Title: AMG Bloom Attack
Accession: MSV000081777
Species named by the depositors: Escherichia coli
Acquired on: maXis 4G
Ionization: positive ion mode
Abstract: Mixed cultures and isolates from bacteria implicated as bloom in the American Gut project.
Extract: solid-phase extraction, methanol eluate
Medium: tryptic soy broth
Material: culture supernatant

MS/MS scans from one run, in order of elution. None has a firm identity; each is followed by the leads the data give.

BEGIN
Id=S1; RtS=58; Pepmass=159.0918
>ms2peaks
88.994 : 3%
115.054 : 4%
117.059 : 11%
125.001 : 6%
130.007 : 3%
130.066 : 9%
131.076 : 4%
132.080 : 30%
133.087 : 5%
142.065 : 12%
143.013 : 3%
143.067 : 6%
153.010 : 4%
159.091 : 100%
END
Likely formula C10H10N2 ([M+H]+, ion C10H11N2+). Likely class: Indoles and derivatives. A better scan would help confirm this.
Fragment ions: m/z 159.091 C10H11N2+ (precursor) | m/z 142.065 C10H8N+ (loss of NH3) | m/z 132.080 C9H10N+ (loss of HCN) | m/z 130.066 C9H8N+ (loss of CH3N) | m/z 115.054 C9H7+ (loss of CH4N2)
Structure candidates for C10H10N2 [M+H]+, most likely first: 1,2,3,4-tetrahydropyrrolo[2,3-b]indole, c1ccc2c3c([nH]c2c1)NCC3 0.35 | 3-(aziridin-2-yl)-1H-indole, c1ccc2c(C3CN3)c[nH]c2c1 0.13 | 2-(1H-indol-3-yl)ethanimine, N=CCc1c[nH]c2ccccc12 0.07 | none of these 0.45

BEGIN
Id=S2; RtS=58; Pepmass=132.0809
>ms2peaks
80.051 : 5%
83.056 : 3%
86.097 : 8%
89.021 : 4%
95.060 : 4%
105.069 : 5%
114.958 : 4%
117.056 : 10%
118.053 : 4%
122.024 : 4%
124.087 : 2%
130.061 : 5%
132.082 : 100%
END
Composition C9H10N+; not identified further.

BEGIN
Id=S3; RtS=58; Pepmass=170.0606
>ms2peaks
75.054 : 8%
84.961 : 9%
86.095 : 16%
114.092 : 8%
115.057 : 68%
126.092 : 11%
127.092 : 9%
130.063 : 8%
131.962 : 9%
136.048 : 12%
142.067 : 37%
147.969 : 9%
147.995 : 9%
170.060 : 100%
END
Composition C11H8NO+; not identified further. A better scan would help confirm this.

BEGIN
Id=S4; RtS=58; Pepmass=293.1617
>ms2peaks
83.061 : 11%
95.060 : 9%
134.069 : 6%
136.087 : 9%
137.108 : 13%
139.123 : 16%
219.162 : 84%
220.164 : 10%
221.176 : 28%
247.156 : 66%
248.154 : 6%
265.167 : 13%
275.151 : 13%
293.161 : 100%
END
Composition C14H21N4O3+; not identified further. Likely class: Carboxylic acids and derivatives.
Fragment ions: m/z 293.161 C14H21N4O3+ (precursor) | m/z 275.151 C14H19N4O2+ (loss of H2O) | m/z 265.167 C13H21N4O2+ (loss of CO) | m/z 247.156 C13H19N4O+ (loss of CH2O2) | m/z 221.176 C12H21N4+ (loss of C2O3) | m/z 139.123 C8H15N2+ | m/z 137.108 C8H13N2+ | m/z 136.087 C7H10N3+ | m/z 134.069 C7H8N3+ | m/z 95.060 C5H7N2+ | m/z 83.061 C4H7N2+
Structure candidates for C14H20N4O3 [M+H]+, most likely first: CC(C)CC1NC=CN(C(Cc2cnc[nH]2)C(=O)O)C1=O (in silico) 0.10 | none of these 0.90

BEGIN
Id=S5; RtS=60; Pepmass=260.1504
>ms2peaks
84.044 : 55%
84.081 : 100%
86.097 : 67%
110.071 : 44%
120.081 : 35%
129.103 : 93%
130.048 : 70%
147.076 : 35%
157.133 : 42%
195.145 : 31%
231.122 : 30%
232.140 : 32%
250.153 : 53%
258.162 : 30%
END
Low-mass fragments fit 86.097 C5H12N+, 84.081 C5H10N+. Often a marker: 86.097 (leucine or isoleucine immonium), 84.081 (lysine or pipecolate immonium); isomers are possible.

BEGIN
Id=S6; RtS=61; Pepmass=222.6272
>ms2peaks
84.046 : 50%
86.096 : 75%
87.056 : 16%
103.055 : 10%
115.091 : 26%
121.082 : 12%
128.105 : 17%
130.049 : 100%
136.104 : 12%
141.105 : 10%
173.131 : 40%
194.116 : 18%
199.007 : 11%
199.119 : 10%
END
No confident match or formula.

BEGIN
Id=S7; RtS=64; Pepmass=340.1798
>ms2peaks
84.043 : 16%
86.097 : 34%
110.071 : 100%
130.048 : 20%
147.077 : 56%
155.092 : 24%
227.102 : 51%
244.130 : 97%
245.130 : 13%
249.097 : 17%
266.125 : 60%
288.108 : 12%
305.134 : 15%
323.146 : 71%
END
Low-mass fragments fit 86.097 C5H12N+. Often a marker: 86.097 (leucine or isoleucine immonium); isomers are possible.

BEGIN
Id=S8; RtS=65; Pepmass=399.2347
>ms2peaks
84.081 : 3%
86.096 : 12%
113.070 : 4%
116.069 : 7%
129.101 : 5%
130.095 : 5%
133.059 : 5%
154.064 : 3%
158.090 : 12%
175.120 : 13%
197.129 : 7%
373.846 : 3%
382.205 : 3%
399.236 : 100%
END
[M+H]+ of C17H30N6O5; a weak lead is Pyroglutamylisoleucylarginine, CCC(C)C(NC(=O)C1CCC(=O)N1)C(=O)NC(CCCN=C(N)N)C(=O)O or something close to it.
Fragment ions: m/z 399.236 C17H31N6O5+ (precursor) | m/z 382.205 C17H28N5O5+ (loss of NH3) | m/z 197.129 C10H17N2O2+ | m/z 154.064 C11H8N+ | m/z 129.101 C6H13N2O+ | m/z 113.070 C5H9N2O+ | m/z 86.096 C5H12N+ | m/z 84.081 C5H10N+
